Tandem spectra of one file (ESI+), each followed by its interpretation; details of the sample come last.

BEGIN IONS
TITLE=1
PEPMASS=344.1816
86.0974 3 C5H12N+
102.0555 3 C4H8NO2+
110.0712 2 C5H8N3+
116.0702 14 C5H10NO2+
118.0847 3 C5H12NO2+
129.1053 3
130.0863 2 C6H12NO2+
173.1275 2 C8H17N2O2+
181.0984 2 C9H13N2O2+
183.1127 4 C9H15N2O2+
185.1635 3 C10H21N2O+
187.1085 12 C8H15N2O3+
188.1071 2 C12H14NO+
199.1087 16 C9H15N2O3+
201.1242 7 C9H17N2O3+
211.1144 2
213.1600 4 C11H21N2O2+
226.1145 3
227.1028 26 C10H15N2O4+
228.1185 3 C6H18N3O6+
229.1189 29 C10H17N2O4+
230.1189 8 C14H16NO2+
231.1179 2
245.1152 2
247.1245 3
326.1723 5 C15H24N3O5+
328.1881 2
344.1813 100 precursor
END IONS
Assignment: Tentatively Pro-Glu-Val, CC(C)C(NC(=O)C(CCC(=O)O)NC(=O)C1CCCN1)C(=O)O or a related isomer (C15H25N3O6, [M+H]+). RT = 49 s.
Structure candidates for C15H25N3O6 [M+H]+, most likely first: Pro-Glu-Val, CC(C)C(NC(=O)C(CCC(=O)O)NC(=O)C1CCCN1)C(=O)O: 0.59 | none of these: 0.41

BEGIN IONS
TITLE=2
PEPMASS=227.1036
86.0985 3
110.0736 5
116.0686 14 C5H10NO2+
136.0722 3
141.1025 8 C7H13N2O+
166.0646 4
169.0980 16 C8H13N2O2+
181.0994 30
183.1119 5 C9H15N2O2+
209.0926 100 C10H13N2O3+
210.0951 8
211.1074 97
212.1143 5
227.1028 88 precursor
END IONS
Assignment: Best ion formula, uncertain: C10H15N2O4+. RT = 50 s.
Structure candidates for C10H14N2O4 [M+H]+, most likely first: Cyclo(Pro-Glu), O=C(O)CCC1NC(=O)C2CCCN2C1=O: 0.35 | none of these: 0.65

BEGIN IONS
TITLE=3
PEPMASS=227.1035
86.0970 5 C5H12N+
116.0717 15 C5H10NO2+
141.1018 12 C7H13N2O+
169.0985 12 C8H13N2O2+
181.0983 25 C9H13N2O2+
183.1118 6 C9H15N2O2+
183.1488 4
209.0256 3
209.0939 100 C10H13N2O3+
210.0941 12
211.1088 94
227.1032 90 precursor
END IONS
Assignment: Best ion formula, uncertain: C10H15N2O4+. RT = 52 s.
Structure candidates for C10H14N2O4 [M+H]+, most likely first: Cyclo(Pro-Glu), O=C(O)CCC1NC(=O)C2CCCN2C1=O: 0.35 | none of these: 0.65

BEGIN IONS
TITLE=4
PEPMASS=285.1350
110.0723 11
115.0899 2
116.0712 30 C5H10NO2+
117.0615 2
120.0798 3 C8H10N+
127.0847 3 C6H11N2O+
129.0984 2
143.1182 3
155.0811 8 C7H11N2O2+
166.0597 3 C7H8N3O2+
171.0865 2 C6H11N4O2+
171.1134 9
171.1497 2
174.0785 5
175.1224 2 C11H15N2+
195.1167 2
201.1255 3
212.1194 8
214.1626 2
229.1545 5
230.1610 2
253.1315 2
257.1388 6 C14H17N4O+
267.1331 2
268.1089 3 C15H14N3O2+
269.1494 3
277.1610 2
285.1349 100 precursor
END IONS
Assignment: Tentatively CYCLO(-HIS-PHE), O=C1NC(Cc2cnc[nH]2)C(=O)NC1Cc1ccccc1 or a related isomer (C15H16N4O2, [M+H]+). RT = 60 s.
Structure candidates, most likely first: CYCLO(-HIS-PHE), O=C1NC(Cc2cnc[nH]2)C(=O)NC1Cc1ccccc1 as [M+H]+: 0.57 | Phe-his, NC(Cc1ccccc1)C(=O)NC(Cc1cnc[nH]1)C(=O)O as [M+H-H2O]+: 0.03 | none of these: 0.40

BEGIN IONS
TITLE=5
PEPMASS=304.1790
86.0966 1 C5H12N+
120.0844 2
130.1057 1
159.0797 2 C11H11O+
159.1102 2
169.0946 1
172.1138 1
175.0841 1
185.1279 2 C9H17N2O2+
185.1674 3
187.1096 2
188.0725 3 C11H10NO2+
189.1254 2
200.1060 2 C13H14NO+
201.1130 1
203.1387 1
205.0950 5
213.1555 2
217.1355 7 C13H17N2O+
244.1476 2
245.1286 32 C14H17N2O2+
246.1360 6 C12H16N5O+
260.1373 1
286.1410 1
287.1473 5 C15H19N4O2+
302.1655 2
304.1782 100 precursor
END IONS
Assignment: Best ion formula, uncertain: C15H22N5O2+. This scan alone may not settle the call. RT = 65 s.
Structure candidates for C15H21N5O2 [M+H]+, most likely first: N=C(N)NCCCC1NC(=O)C(Cc2ccccc2)NC1=O: 0.33 | none of these: 0.67

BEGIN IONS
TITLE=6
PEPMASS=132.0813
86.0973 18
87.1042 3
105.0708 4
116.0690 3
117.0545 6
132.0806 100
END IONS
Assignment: Ion formula C9H10N+; adduct and structure open. This scan alone may not settle the call. RT = 67 s

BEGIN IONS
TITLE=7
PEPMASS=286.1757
112.1153 8
116.0709 45 C5H10NO2+
120.0444 5 C7H6NO+
127.0865 31 C6H11N2O+
129.1003 11 C6H13N2O+
143.1187 22 C7H15N2O+
144.1177 5
155.0805 41 C7H11N2O2+
160.0072 5
171.0648 6 C8H11O4+
171.1136 46 C8H15N2O2+
174.0780 13
175.0892 6
180.1034 6 C10H14NO2+
184.1159 6
185.1031 5
207.1237 5
211.0775 9
211.1105 8
212.1250 5
213.0870 7 C9H13N2O4+
214.1439 5 C11H20NO3+
224.1337 5
229.1559 32 C11H21N2O3+
230.1645 5
234.1196 5
269.1562 7
286.1764 100 precursor
END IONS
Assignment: Likely formula C13H23N3O4 ([M+H]+, ion C13H24N3O4+). Class: Carboxylic acids and derivatives. This scan alone may not settle the call. RT = 69 s.
Structure candidates for C13H23N3O4 [M+H]+, most likely first: Gly-Leu-Pro, CC(C)CC(NC(=O)CN)C(=O)N1CCCC1C(=O)O: 0.15 | Gly-Ile-Pro, CCC(C)C(NC(=O)CN)C(=O)N1CCCC1C(=O)O: 0.06 | none of these: 0.79

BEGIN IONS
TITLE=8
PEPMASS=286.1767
103.0561 4
110.0699 7 C5H8N3+
116.0702 39 C5H10NO2+
120.0823 5 C8H10N+
127.0854 15 C6H11N2O+
129.0696 4 C10H9+
132.1076 4
143.1172 15 C7H15N2O+
155.0820 41 C7H11N2O2+
156.0867 6
171.1133 14 C8H15N2O2+
172.1231 4
174.0757 5 C7H12NO4+
180.1075 4
183.1123 8 C9H15N2O2+
183.1574 6
188.0734 5
213.1590 5 C11H21N2O2+
226.1568 5 C11H20N3O2+
229.1572 14
230.1689 5
240.1674 5
244.1680 5 C11H22N3O3+
257.0719 4
268.1697 7
269.1180 4
269.1506 4 C13H21N2O4+
286.1767 100 precursor
END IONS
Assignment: Likely formula C13H23N3O4 ([M+H]+, ion C13H24N3O4+). This scan alone may not settle the call. RT = 71 s.
Structure candidates for C13H23N3O4 [M+H]+, most likely first: Gly-Leu-Pro, CC(C)CC(NC(=O)CN)C(=O)N1CCCC1C(=O)O: 0.15 | Gly-Ile-Pro, CCC(C)C(NC(=O)CN)C(=O)N1CCCC1C(=O)O: 0.06 | none of these: 0.79

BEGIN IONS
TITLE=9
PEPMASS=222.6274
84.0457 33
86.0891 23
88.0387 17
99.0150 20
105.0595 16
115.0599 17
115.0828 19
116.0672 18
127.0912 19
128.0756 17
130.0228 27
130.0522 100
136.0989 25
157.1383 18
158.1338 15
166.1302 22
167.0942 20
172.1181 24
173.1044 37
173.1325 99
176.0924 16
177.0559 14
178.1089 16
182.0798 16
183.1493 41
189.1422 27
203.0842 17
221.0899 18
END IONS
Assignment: Formula: undetermined. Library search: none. RT = 71 s

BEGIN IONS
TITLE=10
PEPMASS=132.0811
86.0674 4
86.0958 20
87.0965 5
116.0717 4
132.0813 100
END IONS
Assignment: Ion formula C9H10N+; adduct and structure open. This scan alone may not settle the call. RT = 71 s

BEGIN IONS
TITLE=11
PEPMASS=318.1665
84.0396 20
86.0980 23 C5H12N+
88.0357 21
88.0775 21
104.0542 51
110.0758 25
116.0770 19
132.1010 87 C6H14NO2+
138.0733 20
159.0751 49 C6H11N2O3+
164.0765 19
169.0619 19 C7H9N2O3+
187.0693 100 C7H11N2O4+
188.0763 24
197.1271 28 C10H17N2O2+
199.1136 19
201.1223 74 C9H17N2O3+
203.1439 25
204.0840 19 C8H14NO5+
211.1125 26
223.1506 22
227.1100 20
229.1302 20
244.1676 25 C11H22N3O3+
245.1342 23
302.1525 19
316.1893 51
318.1650 75 precursor
END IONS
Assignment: Best ion formula, uncertain: C13H24N3O6+. This scan alone may not settle the call. RT = 73 s.
Structure candidates for C13H23N3O6 [M+H]+, most likely first: Glu-Gly-Ile, CCC(C)C(NC(=O)CNC(=O)C(N)CCC(=O)O)C(=O)O: 0.11 | Glu-Gly-Leu, CC(C)CC(NC(=O)CNC(=O)C(N)CCC(=O)O)C(=O)O: 0.03 | none of these: 0.86

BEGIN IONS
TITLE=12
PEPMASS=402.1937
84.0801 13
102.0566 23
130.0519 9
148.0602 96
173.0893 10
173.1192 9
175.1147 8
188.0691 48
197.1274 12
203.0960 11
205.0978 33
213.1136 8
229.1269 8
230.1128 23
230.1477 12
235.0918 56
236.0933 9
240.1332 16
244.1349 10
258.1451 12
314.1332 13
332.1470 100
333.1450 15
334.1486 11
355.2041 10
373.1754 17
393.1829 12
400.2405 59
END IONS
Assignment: Small ions: 102.0566 C4H8NO2+, 84.0801 C5H10N+. Formula: undetermined. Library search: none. RT = 74 s

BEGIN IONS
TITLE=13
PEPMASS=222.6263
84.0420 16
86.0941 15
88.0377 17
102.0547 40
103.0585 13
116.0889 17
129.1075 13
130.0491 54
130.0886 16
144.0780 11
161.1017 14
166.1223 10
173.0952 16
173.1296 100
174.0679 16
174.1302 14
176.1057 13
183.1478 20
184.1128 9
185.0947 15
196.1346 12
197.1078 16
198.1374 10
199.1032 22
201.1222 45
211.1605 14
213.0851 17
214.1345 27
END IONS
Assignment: Formula: undetermined. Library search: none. RT = 74 s

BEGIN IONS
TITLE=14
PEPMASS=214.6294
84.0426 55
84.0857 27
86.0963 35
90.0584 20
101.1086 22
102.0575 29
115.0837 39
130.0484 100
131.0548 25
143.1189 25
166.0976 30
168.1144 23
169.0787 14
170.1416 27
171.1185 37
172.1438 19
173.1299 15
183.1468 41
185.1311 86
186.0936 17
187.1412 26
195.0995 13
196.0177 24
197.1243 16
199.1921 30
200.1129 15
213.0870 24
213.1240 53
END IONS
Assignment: Formula: undetermined. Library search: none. RT = 74 s

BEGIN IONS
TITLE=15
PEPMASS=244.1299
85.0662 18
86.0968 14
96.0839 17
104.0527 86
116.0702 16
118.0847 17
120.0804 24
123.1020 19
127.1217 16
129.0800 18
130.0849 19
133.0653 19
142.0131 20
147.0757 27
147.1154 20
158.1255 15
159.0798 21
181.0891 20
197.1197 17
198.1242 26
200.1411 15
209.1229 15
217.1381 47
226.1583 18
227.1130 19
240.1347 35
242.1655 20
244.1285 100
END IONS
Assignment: Neutral losses: CO2 to 200.1411, CH2O2 to 198.1242. Small ions: 142.0131 C5H4NO4+, 127.1217 C7H15N2+, 118.0847 C5H12NO2+, 116.0702 C5H10NO2+, 86.0968 C5H12N+, 85.0662 C5H9O+. Formula: undetermined. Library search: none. RT = 75 s

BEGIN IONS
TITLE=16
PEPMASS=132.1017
86.0955 41 C5H12N+
96.0618 11
132.1007 100 precursor
END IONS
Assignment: Likely formula C6H13NO2 ([M+H]+, ion C6H14NO2+). This scan alone may not settle the call. RT = 77 s.
Structure candidates for C6H13NO2 [M+H]+, most likely first: Leucine, CC(C)CC(N)C(=O)O: 0.45 | Isoleucine, CCC(C)C(N)C(=O)O: 0.06 | none of these: 0.49

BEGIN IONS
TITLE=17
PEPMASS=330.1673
106.0550 8
120.0668 100 C4H10NO3+
127.0412 14
129.0950 15
159.1106 9
170.0620 8
173.1291 17
183.1144 33 C14H15+
185.1328 10 C14H17+
185.1695 10
189.0852 10
199.1789 14
201.0781 11
211.1041 9
211.1384 10
212.1155 12
213.1583 21
215.1425 12 C15H19O+
225.1242 9
238.0849 8
243.1331 26
253.1159 8
255.1393 8 C17H19O2+
267.1479 11
312.1060 9
312.1616 13 C19H22NO3+
328.1797 11
330.1711 22 precursor
END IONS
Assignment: Best ion formula, uncertain: C19H24NO4+. This scan alone may not settle the call. RT = 77 s

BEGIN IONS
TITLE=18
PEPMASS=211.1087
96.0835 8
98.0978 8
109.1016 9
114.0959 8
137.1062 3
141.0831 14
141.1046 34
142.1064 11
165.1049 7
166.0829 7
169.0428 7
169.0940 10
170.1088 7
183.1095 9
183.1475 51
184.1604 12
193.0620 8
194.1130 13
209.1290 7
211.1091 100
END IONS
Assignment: Best ion formula, uncertain: C10H15N2O3+. This scan alone may not settle the call. RT = 78 s

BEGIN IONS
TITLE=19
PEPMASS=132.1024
84.0410 2
86.0969 26 C5H12N+
132.1011 100 precursor
END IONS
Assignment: Tentatively Leucine, CC(C)CC(N)C(=O)O or a related isomer (C6H13NO2, [M+H]+). This scan alone may not settle the call. RT = 78 s.
Structure candidates for C6H13NO2 [M+H]+, most likely first: Leucine, CC(C)CC(N)C(=O)O: 0.52 | Isoleucine, CCC(C)C(N)C(=O)O: 0.08 | none of these: 0.40

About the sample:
Source: Staphylococcus epidermidis
Acquired on: maXis
Medium: Tryptic Soy Broth
Extract: methanol
Setting: healthy human skin isolate
Material: bacterial culture supernatant extract
Study: Staphylococcus healthy skin isolates
